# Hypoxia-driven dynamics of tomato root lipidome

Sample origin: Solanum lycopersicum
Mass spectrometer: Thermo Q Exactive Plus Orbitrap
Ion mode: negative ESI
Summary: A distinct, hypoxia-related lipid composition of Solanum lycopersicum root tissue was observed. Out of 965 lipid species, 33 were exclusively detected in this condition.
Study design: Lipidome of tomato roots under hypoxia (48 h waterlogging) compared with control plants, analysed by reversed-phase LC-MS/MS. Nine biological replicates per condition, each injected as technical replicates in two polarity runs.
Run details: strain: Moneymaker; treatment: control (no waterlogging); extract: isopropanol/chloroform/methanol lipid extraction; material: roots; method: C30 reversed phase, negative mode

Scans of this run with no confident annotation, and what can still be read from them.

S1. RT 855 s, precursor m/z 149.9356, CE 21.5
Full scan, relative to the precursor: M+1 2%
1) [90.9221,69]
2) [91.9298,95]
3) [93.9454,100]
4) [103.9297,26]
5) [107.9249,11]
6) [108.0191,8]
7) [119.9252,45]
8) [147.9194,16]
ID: Likely inorganic or metal-containing ion. Estimated probability 0.80.

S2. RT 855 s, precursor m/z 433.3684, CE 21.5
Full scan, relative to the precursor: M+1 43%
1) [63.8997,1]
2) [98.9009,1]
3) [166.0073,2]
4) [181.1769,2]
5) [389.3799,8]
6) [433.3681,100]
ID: The ion is C28H49O3-.

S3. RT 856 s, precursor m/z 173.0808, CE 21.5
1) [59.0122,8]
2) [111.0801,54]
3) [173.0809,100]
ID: Likely inorganic or metal-containing ion. A better scan would help confirm this. Estimated probability 0.78.

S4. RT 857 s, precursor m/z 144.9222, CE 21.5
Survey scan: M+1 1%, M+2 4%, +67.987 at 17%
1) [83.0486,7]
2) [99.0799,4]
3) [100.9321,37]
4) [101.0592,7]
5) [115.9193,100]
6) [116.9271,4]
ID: Likely inorganic or metal-containing ion. Estimated probability 0.80.

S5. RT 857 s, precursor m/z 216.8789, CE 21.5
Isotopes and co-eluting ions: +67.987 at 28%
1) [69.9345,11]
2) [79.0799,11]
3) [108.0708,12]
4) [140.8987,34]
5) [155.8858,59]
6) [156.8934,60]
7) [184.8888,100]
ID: Likely inorganic or metal-containing ion. Estimated probability 0.80.

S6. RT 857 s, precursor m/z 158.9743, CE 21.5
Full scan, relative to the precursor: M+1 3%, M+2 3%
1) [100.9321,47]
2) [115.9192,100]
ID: Likely inorganic or metal-containing ion. Estimated probability 0.80.

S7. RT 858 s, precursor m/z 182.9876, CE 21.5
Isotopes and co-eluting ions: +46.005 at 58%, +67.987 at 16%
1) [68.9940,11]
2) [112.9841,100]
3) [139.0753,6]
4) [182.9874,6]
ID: Likely inorganic or metal-containing ion. A better scan would help confirm this. Estimated probability 0.78.

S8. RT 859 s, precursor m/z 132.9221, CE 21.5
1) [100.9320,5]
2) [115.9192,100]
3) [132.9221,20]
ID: Likely inorganic or metal-containing ion. A better scan would help confirm this. Estimated probability 0.78.
